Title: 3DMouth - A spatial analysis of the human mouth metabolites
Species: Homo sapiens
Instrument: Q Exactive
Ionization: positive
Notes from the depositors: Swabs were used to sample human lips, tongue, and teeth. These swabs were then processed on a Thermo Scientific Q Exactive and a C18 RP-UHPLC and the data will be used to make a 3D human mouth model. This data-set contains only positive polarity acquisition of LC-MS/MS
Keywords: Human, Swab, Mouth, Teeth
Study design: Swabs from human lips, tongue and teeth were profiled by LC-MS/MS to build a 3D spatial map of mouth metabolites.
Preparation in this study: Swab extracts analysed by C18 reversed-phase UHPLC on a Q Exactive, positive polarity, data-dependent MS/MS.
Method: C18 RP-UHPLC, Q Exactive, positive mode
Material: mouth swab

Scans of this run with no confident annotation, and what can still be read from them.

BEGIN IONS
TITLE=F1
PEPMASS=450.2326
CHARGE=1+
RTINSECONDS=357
83.0496 47 C5H7O+
103.0756 21
111.0443 119 C6H7O2+
127.0753 32
129.0547 36
155.0701 999
156.0734 108
173.0806 239 C8H13O4+
174.0840 24
199.0959 25
217.1067 180 C10H17O5+
218.1107 21
261.1330 25
345.1538 24
389.1801 94 C18H29O9+
433.2062 802 C20H33O10+
434.2098 241
435.2135 32
END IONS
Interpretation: [M+NH4]+ of C20H32O10, probably 1,4,7,14,17,20-hexaoxacyclohexacosane-8,13,21,26-tetrone, O=C1CCCCC(=O)OCCOCCOC(=O)CCCCC(=O)OCCOCCO1. Estimated probability 0.74.
Candidates for C20H32O10 [M+NH4]+, with the chance of each: 1,4,7,14,17,20-hexaoxacyclohexacosane-8,13,21,26-tetrone, O=C1CCCCC(=O)OCCOCCOC(=O)CCCCC(=O)OCCOCCO1, p=0.74 | not listed, p=0.26

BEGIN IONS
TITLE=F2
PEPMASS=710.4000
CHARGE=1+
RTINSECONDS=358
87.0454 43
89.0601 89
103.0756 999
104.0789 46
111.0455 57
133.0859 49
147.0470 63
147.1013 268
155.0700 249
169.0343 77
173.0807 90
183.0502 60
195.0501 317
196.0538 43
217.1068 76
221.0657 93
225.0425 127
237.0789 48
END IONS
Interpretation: Low-mass fragments fit 111.0455 C6H7O2+, 89.0601 C4H9O2+. No formula scored well. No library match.

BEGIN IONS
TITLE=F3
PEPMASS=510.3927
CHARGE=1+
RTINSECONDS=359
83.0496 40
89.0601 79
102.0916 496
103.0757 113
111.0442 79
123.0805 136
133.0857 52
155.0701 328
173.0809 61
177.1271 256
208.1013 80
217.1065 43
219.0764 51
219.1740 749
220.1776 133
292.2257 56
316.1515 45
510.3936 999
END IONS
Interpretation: Low-mass fragments fit 89.0601 C4H9O2+. Ranked ion formulas (unconfirmed): C26H57NO6P+ (83% of fragment height). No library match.

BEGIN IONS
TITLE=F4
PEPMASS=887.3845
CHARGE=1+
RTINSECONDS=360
87.0444 37 C4H7O2+
89.0601 330 C4H9O2+
103.0757 547 C5H11O2+
104.0802 48
111.0456 53 C6H7O2+
123.0806 68 C8H11O+
133.0858 236
147.1015 210 C7H15O3+
155.0701 240
173.0831 73
177.1120 66 C8H17O4+
217.1069 82
219.0760 166
397.2116 618
398.2149 255
399.2175 43
517.3214 42
887.3866 999 C40H64NaO20+ (precursor)
END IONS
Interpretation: C40H64NaO20+; most likely C40H64O20 as [M+Na]+. No structure assigned. Another ion of the same compound would help confirm this. Estimated probability 0.85.

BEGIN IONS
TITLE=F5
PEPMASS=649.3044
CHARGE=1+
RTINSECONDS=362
83.0496 75 C5H7O+
89.0601 35
101.0599 26
103.0756 94 C5H11O2+
111.0442 169 C6H7O2+
127.0753 45 C7H11O2+
129.0546 47 C6H9O3+
155.0701 999
156.0733 90
173.0807 225 C8H13O4+
199.0963 30
217.1067 259 C10H17O5+
218.1101 29
261.1327 26
389.1798 40 C18H29O9+
433.2059 31
605.2800 29
649.3055 123 C30H49O15+ (precursor)
END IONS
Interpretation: Ion formula probably C30H49O15+. Estimated probability 0.66.
Candidates for C30H48O15 [M+H]+, with the chance of each: O=C1CCCCC(=O)OCCOCCOC(=O)CCCCC(=O)OCCOCCOC(=O)CCCCC(=O)OCCOCCO1 (in silico), p=0.22 | not listed, p=0.78

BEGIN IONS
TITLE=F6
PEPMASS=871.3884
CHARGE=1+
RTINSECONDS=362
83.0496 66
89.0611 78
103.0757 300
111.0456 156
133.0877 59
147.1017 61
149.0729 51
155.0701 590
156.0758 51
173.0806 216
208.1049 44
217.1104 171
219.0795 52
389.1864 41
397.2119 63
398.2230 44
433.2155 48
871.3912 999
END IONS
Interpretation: Low-mass fragments fit 111.0456 C6H7O2+, 89.0611 C4H9O2+. No formula scored well. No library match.

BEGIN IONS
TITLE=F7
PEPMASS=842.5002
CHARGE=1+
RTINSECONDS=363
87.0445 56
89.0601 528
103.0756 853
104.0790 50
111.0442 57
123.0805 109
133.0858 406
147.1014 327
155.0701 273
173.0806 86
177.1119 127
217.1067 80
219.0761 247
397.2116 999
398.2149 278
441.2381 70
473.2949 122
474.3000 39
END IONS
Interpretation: Low-mass fragments fit 89.0601 C4H9O2+, 87.0445 C4H7O2+. No formula scored well. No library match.

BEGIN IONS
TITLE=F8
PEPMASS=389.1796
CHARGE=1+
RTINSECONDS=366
83.0496 76 C5H7O+
83.0860 22
101.0600 31
111.0442 164 C6H7O2+
113.0597 23
127.0753 50 C7H11O2+
129.0546 54 C6H9O3+
149.0231 226 C8H5O3+
155.0700 999
156.0733 105
173.0806 307 C8H13O4+
174.0840 33
199.0963 22
217.1066 169 C10H17O5+
218.1102 26
261.1325 36
345.1536 56 C16H25O8+
389.1798 368 C18H29O9+ (precursor)
END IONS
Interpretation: [M+H]+ of C18H28O9; best candidate, uncertain: 1,4,7,14,17-pentaoxacyclotricosane-8,13,18,23-tetrone, O=C1CCCCC(=O)OCCOC(=O)CCCCC(=O)OCCOCCO1. Estimated probability 0.65.
Candidates for C18H28O9 [M+H]+, with the chance of each: 1,4,7,14,17-pentaoxacyclotricosane-8,13,18,23-tetrone, O=C1CCCCC(=O)OCCOC(=O)CCCCC(=O)OCCOCCO1, p=0.65 | not listed, p=0.35
